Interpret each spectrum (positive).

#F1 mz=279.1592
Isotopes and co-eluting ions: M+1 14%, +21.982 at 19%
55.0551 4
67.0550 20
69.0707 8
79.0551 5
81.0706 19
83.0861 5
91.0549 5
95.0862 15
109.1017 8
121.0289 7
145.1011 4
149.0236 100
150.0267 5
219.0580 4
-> C16H23O4+; most likely C16H22O4 as [M+H]+. No structure assigned. Class: Benzene and substituted derivatives. Confidence 0.95. Eluted at 13.1 min. Energy setting: 55.
Peak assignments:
  55.0551 = C4H7+
  67.0550 = C5H7+
  69.0707 = C5H9+
  79.0551 = C6H7+
  81.0706 = C6H9+ (loss of C10H14O4)
  83.0861 = C6H11+ (loss of C10H12O4)
  91.0549 = C7H7+ (loss of C9H16O4)
  95.0862 = C7H11+ (loss of C9H12O4)
  109.1017 = C8H13+ (loss of C8H10O4)
  121.0289 = C7H5O2+ (loss of C9H18O2)
  149.0236 = C8H5O3+ (loss of C8H18O)
Chance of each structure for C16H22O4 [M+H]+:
  Dibutyl phthalate, CCCCOC(=O)c1ccccc1C(=O)OCCCC, p=0.30
  Diisobutyl phthalate, CC(C)COC(=O)c1ccccc1C(=O)OCC(C)C, p=0.08
  other, p=0.62

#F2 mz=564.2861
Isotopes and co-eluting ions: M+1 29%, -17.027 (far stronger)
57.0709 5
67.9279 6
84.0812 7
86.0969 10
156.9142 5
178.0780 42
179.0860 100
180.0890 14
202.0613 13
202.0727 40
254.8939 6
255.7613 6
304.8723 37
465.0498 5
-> Best ion formula, uncertain: C35H38N3O4+. This ion alone may not settle the call. Confidence 0.85. Eluted at 13.1 min. Energy setting: 55.
Peak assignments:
  57.0709 = C4H9+
  84.0812 = C5H10N+
  86.0969 = C5H12N+
  178.0780 = C14H10+•
  179.0860 = C14H11+
  202.0613 = C10H8N3O2+

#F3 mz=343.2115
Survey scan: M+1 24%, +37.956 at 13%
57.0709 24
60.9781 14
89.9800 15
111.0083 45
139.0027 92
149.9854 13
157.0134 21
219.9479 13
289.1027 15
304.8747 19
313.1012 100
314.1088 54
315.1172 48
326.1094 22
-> Composition C18H31O6+; not identified further. This scan alone may not settle the call. Eluted at 13.0 min. Energy setting: 55.

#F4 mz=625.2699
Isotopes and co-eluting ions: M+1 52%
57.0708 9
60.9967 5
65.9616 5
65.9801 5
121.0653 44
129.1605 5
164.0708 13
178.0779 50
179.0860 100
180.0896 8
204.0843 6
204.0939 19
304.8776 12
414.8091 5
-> Ranked ion formulas (unconfirmed): C38H39F2N2O2S+, score 0.53. The first would be C38H38F2N2O2S as [M+H]+. Under C38H39F2N2O2S+: peaks explained: 164.0708 C9H10NO2+, 121.0653 C8H9O+, 57.0708 C4H9+. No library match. Eluted at 13.0 min. Energy setting: 55.

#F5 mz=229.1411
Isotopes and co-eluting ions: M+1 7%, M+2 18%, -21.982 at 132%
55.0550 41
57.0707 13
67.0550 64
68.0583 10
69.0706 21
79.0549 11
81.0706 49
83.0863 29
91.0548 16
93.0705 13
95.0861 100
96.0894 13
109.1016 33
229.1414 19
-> Best ion formula, uncertain: C10H22NaO4+. Confidence 0.51. Eluted at 13.0 min. Energy setting: 55.
Peak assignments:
  55.0550 = C4H7+ (loss of C6H15NaO4)
  57.0707 = C4H9+ (loss of C6H13NaO4)
  67.0550 = C5H7+ (loss of C5H15NaO4)
  69.0706 = C5H9+ (loss of C5H13NaO4)
  79.0549 = C6H7+ (loss of C4H15NaO4)
  81.0706 = C6H9+ (loss of C4H13NaO4)
  83.0863 = C6H11+ (loss of C4H11NaO4)
  91.0548 = C7H7+ (loss of C3H15NaO4)
  93.0705 = C7H9+ (loss of C3H13NaO4)
  95.0861 = C7H11+ (loss of C3H11NaO4)
  109.1016 = C8H13+ (loss of C2H9NaO4)
  229.1414 = C10H22NaO4+ (precursor)

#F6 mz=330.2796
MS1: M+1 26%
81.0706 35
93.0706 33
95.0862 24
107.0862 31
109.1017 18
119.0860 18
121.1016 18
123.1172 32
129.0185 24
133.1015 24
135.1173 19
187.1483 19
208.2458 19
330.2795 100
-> Composition C22H36NO+; not identified further. Confidence 0.99. Eluted at 13.0 min. Energy setting: 55.
Peak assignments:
  81.0706 = C6H9+
  93.0706 = C7H9+
  95.0862 = C7H11+
  107.0862 = C8H11+
  109.1017 = C8H13+
  119.0860 = C9H11+
  121.1016 = C9H13+
  123.1172 = C9H15+
  133.1015 = C10H13+ (loss of C12H23NO)
  135.1173 = C10H15+ (loss of C12H21NO)
  187.1483 = C14H19+ (loss of C8H17NO)
  330.2795 = C22H36NO+ (precursor)

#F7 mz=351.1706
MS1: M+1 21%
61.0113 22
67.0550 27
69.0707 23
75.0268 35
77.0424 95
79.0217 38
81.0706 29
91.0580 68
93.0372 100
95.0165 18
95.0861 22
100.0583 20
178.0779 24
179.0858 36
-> Low-mass fragments fit 95.0861 C7H11+, 81.0706 C6H9+. No confident formula. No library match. Eluted at 13.0 min. Energy setting: 55.

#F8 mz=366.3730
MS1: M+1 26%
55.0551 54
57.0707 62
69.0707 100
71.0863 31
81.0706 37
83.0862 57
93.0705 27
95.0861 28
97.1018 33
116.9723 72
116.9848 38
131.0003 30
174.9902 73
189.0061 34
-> C24H48NO+; most likely C24H47NO as [M+H]+. No structure assigned. Class: Fatty Acyls. Confidence 0.82. Eluted at 13.0 min. Energy setting: 55.
Peak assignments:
  55.0551 = C4H7+
  57.0707 = C4H9+
  69.0707 = C5H9+
  71.0863 = C5H11+
  81.0706 = C6H9+
  83.0862 = C6H11+
  93.0705 = C7H9+
  95.0861 = C7H11+
  97.1018 = C7H13+

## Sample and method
Organism or sample type: Bacteroides thetaiotaomicron
MS platform: Thermo Q-Exactive HF
Study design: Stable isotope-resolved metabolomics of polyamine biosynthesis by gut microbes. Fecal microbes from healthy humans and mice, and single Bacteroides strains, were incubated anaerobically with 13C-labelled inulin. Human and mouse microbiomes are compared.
This injection: time: 24 h; material: microbial cells; strain: ATCC 29148; treatment: 13C-labelled inulin tracer; method: Fmoc-derivatization-LC-HRMS
Data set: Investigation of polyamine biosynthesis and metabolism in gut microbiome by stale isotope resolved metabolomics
